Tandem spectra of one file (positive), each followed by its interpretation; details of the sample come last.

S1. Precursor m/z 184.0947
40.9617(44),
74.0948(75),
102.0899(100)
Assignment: Composition C7H15NNaO3+; not identified further. This ion alone may not settle the call.

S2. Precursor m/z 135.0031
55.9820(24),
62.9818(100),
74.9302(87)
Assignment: Likely inorganic or metal-containing ion. (p = 0.80).

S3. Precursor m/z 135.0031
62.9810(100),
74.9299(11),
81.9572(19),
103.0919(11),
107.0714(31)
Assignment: Likely inorganic or metal-containing ion. A better scan would help confirm this. (p = 0.78).

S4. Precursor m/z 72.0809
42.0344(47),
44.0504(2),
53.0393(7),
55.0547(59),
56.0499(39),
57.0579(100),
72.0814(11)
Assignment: Likely formula C4H9N ([M+H]+, ion C4H10N+). (p = 0.97).
Annotated peaks: 72.0814 precursor; 56.0499 C3H6N+ (CH4 lost); 55.0547 C4H7+ (NH3 lost); 42.0344 C2H4N+ (C2H6 lost)

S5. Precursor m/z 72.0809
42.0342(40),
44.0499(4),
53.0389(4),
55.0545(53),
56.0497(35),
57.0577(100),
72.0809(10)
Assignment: Likely formula C4H9N ([M+H]+, ion C4H10N+). (p = 0.97).
Annotated peaks: 72.0809 precursor; 56.0497 C3H6N+ (CH4 lost); 55.0545 C4H7+ (NH3 lost); 42.0342 C2H4N+ (C2H6 lost)

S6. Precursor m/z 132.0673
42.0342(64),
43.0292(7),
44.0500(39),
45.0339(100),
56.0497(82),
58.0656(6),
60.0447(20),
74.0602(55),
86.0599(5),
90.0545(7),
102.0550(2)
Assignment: By mass alone: 74.0602 C3H8NO+, 60.0447 C2H6NO+, 58.0656 C3H8N+, 56.0497 C3H6N+, 45.0339 C2H5O+, 44.0500 C2H6N+, 42.0342 C2H4N+.

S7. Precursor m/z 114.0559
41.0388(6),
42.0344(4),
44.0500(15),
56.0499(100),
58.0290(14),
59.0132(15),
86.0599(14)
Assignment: Likely formula C5H7NO2 ([M+H]+, ion C5H8NO2+). (p = 0.87).
Annotated peaks: 86.0599 C4H8NO+ (CO lost); 59.0132 C2H3O2+ (C3H5N lost); 58.0290 C2H4NO+ (C3H4O lost); 56.0499 C3H6N+ (C2H2O2 lost); 44.0500 C2H6N+ (C3H2O2 lost); 42.0344 C2H4N+ (C3H4O2 lost); 41.0388 C3H5+ (C2H3NO2 lost)
Ranked candidates for C5H7NO2 [M+H]+: 0.34 N-Methylsuccinimide, CN1C(=O)CCC1=O; 0.03 2-ethylidene-1,3-oxazolidin-4-one, CC=C1NC(=O)CO1; 0.63 not listed

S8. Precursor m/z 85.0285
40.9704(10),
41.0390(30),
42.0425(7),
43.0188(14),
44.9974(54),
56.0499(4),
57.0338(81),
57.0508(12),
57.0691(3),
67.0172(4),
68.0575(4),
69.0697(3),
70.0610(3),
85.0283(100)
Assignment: Ion formula probably C4H5O2+. The call may need more than this one scan. (p = 0.84).
Annotated peaks: 85.0283 precursor; 67.0172 C4H3O+ (H2O lost); 57.0338 C3H5O+ (CO lost); 44.9974 CHO2+ (C3H4 lost); 43.0188 C2H3O+ (C2H2O lost); 41.0390 C3H5+ (CO2 lost)
Ranked candidates for C4H6O3 [M+H-H2O]+: 0.13 Succinic acid semialdehyde, O=CCCC(=O)O; 0.87 not listed

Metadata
Source: Homo sapiens
MS platform: 6545 Q-TOF LC/MS
Sample metadata: dose: 10 uL injection
Dataset: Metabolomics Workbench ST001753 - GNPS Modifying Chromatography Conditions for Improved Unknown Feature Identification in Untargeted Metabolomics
